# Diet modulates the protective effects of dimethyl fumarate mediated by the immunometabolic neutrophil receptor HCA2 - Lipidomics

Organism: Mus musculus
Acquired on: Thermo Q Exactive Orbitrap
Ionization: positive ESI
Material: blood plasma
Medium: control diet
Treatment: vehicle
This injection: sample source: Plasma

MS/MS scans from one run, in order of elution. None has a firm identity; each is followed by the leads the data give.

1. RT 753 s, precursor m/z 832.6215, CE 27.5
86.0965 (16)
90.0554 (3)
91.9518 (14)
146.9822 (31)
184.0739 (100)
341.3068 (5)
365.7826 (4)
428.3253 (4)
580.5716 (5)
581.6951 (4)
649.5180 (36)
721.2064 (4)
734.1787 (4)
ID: Ion formula probably C49H87NO7P+. The spectrum may be mixed.
Assigned peaks: m/z 341.3068 C21H41O3+; m/z 184.0739 C5H15NO4P+; m/z 86.0965 C5H12N+

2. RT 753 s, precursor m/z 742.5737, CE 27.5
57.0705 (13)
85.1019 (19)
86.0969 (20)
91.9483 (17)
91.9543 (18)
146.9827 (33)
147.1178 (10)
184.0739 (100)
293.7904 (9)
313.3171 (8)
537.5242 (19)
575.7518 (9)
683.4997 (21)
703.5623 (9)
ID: Ion formula probably C40H82NNaO7P+. Likely class: Glycerophospholipids. Another ion of the same compound would help confirm this. Estimated probability 0.89. The spectrum may be mixed.
Assigned peaks: m/z 683.4997 C37H73NaO7P+ (C3H9N lost); m/z 537.5242 C35H69O3+; m/z 147.1178 C11H15+; m/z 146.9827 C2H5NaO4P+; m/z 86.0969 C5H12N+; m/z 85.1019 C6H13+; m/z 57.0705 C4H9+

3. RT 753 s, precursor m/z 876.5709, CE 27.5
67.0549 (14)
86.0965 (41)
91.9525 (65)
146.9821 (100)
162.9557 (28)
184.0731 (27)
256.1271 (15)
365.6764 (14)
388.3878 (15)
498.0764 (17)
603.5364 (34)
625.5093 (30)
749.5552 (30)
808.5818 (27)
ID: Small ions: 86.0965 C5H12N+, 67.0549 C5H7+. No formula scored well. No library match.
